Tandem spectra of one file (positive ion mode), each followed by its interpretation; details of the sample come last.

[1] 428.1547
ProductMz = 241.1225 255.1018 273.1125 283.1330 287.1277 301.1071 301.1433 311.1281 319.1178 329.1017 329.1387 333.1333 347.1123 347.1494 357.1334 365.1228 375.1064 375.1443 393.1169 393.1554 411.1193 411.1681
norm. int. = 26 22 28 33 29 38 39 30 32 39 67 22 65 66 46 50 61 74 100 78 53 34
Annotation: Ion C19H26NO10+, likely [M+NH4]+ of C19H22O10; structure open. Eluted at 239 s.

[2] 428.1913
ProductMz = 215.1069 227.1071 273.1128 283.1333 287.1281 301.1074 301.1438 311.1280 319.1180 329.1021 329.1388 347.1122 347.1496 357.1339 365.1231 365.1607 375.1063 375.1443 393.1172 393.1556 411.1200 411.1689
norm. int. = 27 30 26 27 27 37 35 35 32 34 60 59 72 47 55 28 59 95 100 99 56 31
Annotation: Ion C20H30NO9+, likely [M+NH4]+ of C20H26O9; structure open. (p = 0.96). Eluted at 239 s.
Assigned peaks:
  215.1069: C14H15O2+
  227.1071: C15H15O2+
  283.1333: C18H19O3+
  287.1281: C17H19O4+
  301.1074: C17H17O5+
  301.1438: C18H21O4+
  311.1280: C19H19O4+
  319.1180: C17H19O6+
  329.1021: C18H17O6+
  329.1388: C19H21O5+
  347.1496: C19H23O6+
  357.1339: C20H21O6+
  365.1607: C19H25O7+
  375.1443: C20H23O7+
  393.1556: C20H25O8+

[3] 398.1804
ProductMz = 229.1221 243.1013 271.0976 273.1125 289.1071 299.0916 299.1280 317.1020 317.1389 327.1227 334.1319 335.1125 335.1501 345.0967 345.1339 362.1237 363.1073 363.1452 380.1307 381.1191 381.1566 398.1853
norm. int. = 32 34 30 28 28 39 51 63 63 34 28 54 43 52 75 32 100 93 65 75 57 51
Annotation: Losses from the precursor: H2O + NH3 to 363.1452. No confident formula. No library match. Eluted at 217 s.

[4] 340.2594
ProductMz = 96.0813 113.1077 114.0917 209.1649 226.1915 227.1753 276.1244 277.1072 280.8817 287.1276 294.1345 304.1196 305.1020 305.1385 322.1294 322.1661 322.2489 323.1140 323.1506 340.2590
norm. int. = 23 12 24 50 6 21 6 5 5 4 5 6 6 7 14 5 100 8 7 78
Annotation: Ion formula C18H34N3O3+; adduct and structure open. (p = 0.98). Eluted at 232 s.
Assigned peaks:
  96.0813: C6H10N+
  113.1077: C6H13N2+
  114.0917: C6H12NO+
  209.1649: C12H21N2O+
  226.1915: C12H24N3O+
  227.1753: C12H23N2O2+
  340.2590: precursor

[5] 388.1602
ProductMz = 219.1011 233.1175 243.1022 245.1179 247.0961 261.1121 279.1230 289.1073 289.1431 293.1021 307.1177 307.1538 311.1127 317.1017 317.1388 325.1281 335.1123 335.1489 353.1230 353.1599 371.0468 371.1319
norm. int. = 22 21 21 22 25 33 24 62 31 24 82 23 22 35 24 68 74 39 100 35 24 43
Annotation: Ion C17H26NO9+, likely [M+NH4]+ of C17H22O9; structure open. Eluted at 237 s.

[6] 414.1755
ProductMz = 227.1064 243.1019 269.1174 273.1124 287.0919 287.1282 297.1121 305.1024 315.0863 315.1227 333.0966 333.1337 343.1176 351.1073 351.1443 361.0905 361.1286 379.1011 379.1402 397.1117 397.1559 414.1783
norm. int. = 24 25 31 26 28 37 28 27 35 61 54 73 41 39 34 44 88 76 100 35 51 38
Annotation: Ion C19H28NO9+, likely [M+NH4]+ of C19H24O9; structure open. Eluted at 207 s.

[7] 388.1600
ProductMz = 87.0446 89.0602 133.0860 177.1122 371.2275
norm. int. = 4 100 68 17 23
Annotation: Ion C17H26NO9+, likely [M+NH4]+ of C17H22O9; structure open. (p = 0.87). Eluted at 214 s.
Assigned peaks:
  87.0446: C4H7O2+
  89.0602: C4H9O2+
  133.0860: C6H13O3+
  177.1122: C8H17O4+

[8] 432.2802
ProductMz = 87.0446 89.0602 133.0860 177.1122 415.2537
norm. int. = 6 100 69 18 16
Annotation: Likely Nonaethylene glycol, OCCOCCOCCOCCOCCOCCOCCOCCOCCO (C18H38O10, [M+NH4]+). (p = 0.88). Eluted at 223 s.
Possible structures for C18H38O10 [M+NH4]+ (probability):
  Nonaethylene glycol, OCCOCCOCCOCCOCCOCCOCCOCCOCCO, p=0.88
  other, p=0.12
Assigned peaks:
  87.0446: C4H7O2+
  89.0602: C4H9O2+
  133.0860: C6H13O3+
  177.1122: C8H17O4+

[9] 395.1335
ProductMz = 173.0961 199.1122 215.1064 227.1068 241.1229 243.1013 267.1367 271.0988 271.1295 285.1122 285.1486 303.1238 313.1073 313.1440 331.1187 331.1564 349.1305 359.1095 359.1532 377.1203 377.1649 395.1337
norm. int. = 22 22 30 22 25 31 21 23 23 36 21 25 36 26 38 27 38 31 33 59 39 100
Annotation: Ion C19H23O9+, likely [M+H]+ of C19H22O9; structure open. (p = 0.88). Eluted at 238 s.
Assigned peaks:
  173.0961: C12H13O+
  199.1122: C14H15O+
  215.1064: C14H15O2+
  227.1068: C15H15O2+
  241.1229: C16H17O2+
  285.1122: C17H17O4+
  303.1238: C17H19O5+
  313.1073: C18H17O5+
  331.1187: C18H19O6+
  349.1305: C18H21O7+
  395.1337: precursor

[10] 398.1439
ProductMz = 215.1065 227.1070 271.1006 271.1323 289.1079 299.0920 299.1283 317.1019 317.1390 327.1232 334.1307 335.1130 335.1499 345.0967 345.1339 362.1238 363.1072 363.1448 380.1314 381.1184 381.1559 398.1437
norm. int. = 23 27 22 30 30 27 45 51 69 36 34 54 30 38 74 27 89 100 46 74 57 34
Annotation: Ion formula C18H24NO9+; adduct and structure open. Eluted at 218 s.

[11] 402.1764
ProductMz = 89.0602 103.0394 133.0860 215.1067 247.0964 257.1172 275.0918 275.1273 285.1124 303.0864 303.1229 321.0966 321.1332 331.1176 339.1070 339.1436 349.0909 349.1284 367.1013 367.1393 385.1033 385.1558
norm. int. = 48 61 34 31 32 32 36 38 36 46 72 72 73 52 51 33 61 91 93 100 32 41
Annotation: Ion C18H28NO9+, likely [M+NH4]+ of C18H24O9; structure open. Eluted at 209 s.

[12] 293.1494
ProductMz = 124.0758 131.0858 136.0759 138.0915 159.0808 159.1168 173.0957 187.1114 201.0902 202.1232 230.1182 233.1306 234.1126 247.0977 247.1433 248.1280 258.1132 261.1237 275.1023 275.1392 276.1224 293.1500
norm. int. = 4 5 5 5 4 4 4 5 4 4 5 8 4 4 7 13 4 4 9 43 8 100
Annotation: Ion C15H21N2O4+, likely [M+H]+ of C15H20N2O4; structure open. (p = 0.75). Eluted at 209 s.
Possible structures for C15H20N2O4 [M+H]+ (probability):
  Bripiodionen, CC(C)C1OC(=C2C(=O)C(CC(N)=O)N=C2O)C=CC1C, p=0.06
  Epiderstatin, CC1CC(C)C(O)=NC1=CC(=O)CC1CC(=O)N=C(O)C1, p=0.05
  other, p=0.89
Assigned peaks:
  124.0758: C7H10NO+
  131.0858: C10H11+
  136.0759: C8H10NO+
  138.0915: C8H12NO+
  159.0808: C11H11O+
  159.1168: C12H15+
  173.0957: C12H13O+
  202.1232: C13H16NO+
  230.1182: C14H16NO2+
  234.1126: C13H16NO3+
  247.0977: C14H15O4+
  258.1132: C15H16NO3+
  261.1237: C14H17N2O3+
  275.1392: C15H19N2O3+
  293.1500: precursor

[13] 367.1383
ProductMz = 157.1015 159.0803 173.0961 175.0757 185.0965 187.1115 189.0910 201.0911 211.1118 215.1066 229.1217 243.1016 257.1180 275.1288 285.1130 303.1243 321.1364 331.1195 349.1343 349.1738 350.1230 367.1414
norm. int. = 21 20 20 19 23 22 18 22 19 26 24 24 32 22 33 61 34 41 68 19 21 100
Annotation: Ion C18H23O8+, likely [M+H]+ of C18H22O8; structure open. (p = 0.93). Eluted at 227 s.
Assigned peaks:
  157.1015: C12H13+
  159.0803: C11H11O+
  173.0961: C12H13O+
  175.0757: C11H11O2+
  185.0965: C13H13O+
  187.1115: C13H15O+
  189.0910: C12H13O2+
  201.0911: C13H13O2+
  211.1118: C15H15O+
  215.1066: C14H15O2+
  243.1016: C15H15O3+
  257.1180: C16H17O3+
  275.1288: C16H19O4+
  285.1130: C17H17O4+
  303.1243: C17H19O5+
  331.1195: C18H19O6+
  367.1414: precursor

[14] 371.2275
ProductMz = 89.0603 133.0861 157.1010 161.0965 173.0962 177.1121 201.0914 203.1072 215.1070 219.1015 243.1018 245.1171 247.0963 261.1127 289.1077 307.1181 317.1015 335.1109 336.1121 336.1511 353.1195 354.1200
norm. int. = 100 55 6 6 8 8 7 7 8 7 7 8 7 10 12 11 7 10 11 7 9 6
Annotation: Tentatively Octaethylene glycol, OCCOCCOCCOCCOCCOCCOCCOCCO (C16H34O9, [M+H]+). (p = 0.62). Eluted at 225 s.
Possible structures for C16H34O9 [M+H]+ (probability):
  Octaethylene glycol, OCCOCCOCCOCCOCCOCCOCCOCCO, p=0.62
  other, p=0.38
Assigned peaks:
  89.0603: C4H9O2+
  133.0861: C6H13O3+
  157.1010: C12H13+
  161.0965: C11H13O+
  173.0962: C12H13O+
  177.1121: C8H17O4+
  201.0914: C13H13O2+
  203.1072: C13H15O2+

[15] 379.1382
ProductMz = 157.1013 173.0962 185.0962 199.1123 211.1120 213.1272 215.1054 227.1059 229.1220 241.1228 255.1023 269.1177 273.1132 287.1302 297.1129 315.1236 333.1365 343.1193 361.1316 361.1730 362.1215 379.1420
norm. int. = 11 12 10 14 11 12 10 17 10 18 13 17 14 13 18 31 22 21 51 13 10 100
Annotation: Ion formula C19H23O8+; adduct and structure open. (p = 0.98). Eluted at 227 s.
Assigned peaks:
  157.1013: C12H13+
  173.0962: C12H13O+
  185.0962: C13H13O+
  199.1123: C14H15O+
  211.1120: C15H15O+
  213.1272: C15H17O+
  241.1228: C16H17O2+
  255.1023: C16H15O3+
  269.1177: C17H17O3+
  273.1132: C16H17O4+
  297.1129: C18H17O4+
  315.1236: C18H19O5+
  343.1193: C19H19O6+
  379.1420: precursor

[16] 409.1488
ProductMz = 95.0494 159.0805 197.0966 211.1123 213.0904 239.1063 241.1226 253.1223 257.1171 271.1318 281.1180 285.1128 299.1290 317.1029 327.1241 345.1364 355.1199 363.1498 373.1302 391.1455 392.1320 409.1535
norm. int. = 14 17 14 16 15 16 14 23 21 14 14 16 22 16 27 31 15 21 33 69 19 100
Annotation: Losses from the precursor: 2 H2O to 373.1302. Small ions: 95.0494 C6H7O+. No confident formula. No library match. Eluted at 215 s.

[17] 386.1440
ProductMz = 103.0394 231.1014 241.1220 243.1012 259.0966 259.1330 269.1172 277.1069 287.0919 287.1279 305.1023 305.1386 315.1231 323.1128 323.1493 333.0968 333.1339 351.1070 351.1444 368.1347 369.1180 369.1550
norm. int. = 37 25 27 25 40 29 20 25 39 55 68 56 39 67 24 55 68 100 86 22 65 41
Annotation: Ion formula C17H24NO9+; adduct and structure open. Eluted at 216 s.

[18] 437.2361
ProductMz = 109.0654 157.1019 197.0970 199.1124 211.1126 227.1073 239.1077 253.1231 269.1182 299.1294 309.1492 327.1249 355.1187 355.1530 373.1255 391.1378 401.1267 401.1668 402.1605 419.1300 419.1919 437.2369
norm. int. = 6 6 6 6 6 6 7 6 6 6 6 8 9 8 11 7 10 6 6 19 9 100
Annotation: Ion formula C18H38NaO10+; adduct and structure open. Another ion of the same compound would help confirm this. Eluted at 243 s.

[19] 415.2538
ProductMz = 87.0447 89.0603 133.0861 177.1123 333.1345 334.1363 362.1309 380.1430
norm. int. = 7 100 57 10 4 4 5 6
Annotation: Likely Nonaethylene glycol, OCCOCCOCCOCCOCCOCCOCCOCCOCCO (C18H38O10, [M+H]+). Likely class: Organooxygen compounds. (p = 0.87). Eluted at 232 s.
Possible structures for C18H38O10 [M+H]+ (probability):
  Nonaethylene glycol, OCCOCCOCCOCCOCCOCCOCCOCCOCCO, p=0.87
  other, p=0.13
Assigned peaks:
  87.0447: C4H7O2+
  89.0603: C4H9O2+
  133.0861: C6H13O3+
  177.1123: C8H17O4+

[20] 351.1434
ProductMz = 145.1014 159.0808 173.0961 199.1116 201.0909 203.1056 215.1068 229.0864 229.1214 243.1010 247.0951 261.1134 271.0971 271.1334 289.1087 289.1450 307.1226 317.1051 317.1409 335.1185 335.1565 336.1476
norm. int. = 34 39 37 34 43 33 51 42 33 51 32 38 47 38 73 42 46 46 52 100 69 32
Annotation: Best ion formula, uncertain: C18H23O7+. (p = 0.75). Eluted at 218 s.
Assigned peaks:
  145.1014: C11H13+
  159.0808: C11H11O+
  173.0961: C12H13O+
  199.1116: C14H15O+
  201.0909: C13H13O2+
  215.1068: C14H15O2+
  229.0864: C14H13O3+
  261.1134: C15H17O4+
  271.0971: C16H15O4+
  271.1334: C17H19O3+
  289.1087: C16H17O5+
  289.1450: C17H21O4+

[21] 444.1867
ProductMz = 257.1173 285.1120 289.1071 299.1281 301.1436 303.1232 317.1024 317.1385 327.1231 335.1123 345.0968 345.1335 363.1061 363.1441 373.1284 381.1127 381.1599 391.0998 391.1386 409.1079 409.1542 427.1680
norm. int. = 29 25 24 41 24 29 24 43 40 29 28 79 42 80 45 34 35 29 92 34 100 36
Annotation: Ion C20H30NO10+, likely [M+NH4]+ of C20H26O10; structure open. Eluted at 238 s.

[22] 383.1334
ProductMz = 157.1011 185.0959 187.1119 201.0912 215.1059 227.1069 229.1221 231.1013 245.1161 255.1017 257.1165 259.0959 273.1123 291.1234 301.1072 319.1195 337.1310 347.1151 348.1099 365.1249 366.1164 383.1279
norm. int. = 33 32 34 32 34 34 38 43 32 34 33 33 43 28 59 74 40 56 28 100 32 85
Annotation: Losses from the precursor: H2O to 365.1249, CH2O2 + H2O to 319.1195. No confident formula. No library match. Eluted at 214 s.

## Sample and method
Source given for the study: environmental samples
Instrument: Q Exactive
Preparation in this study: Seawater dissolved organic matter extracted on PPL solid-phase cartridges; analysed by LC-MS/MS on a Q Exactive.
Sample: material: seawater dissolved organic matter (PPL extract); extract: PPL solid phase extraction; setting: coastal survey (MBHUI)
Project: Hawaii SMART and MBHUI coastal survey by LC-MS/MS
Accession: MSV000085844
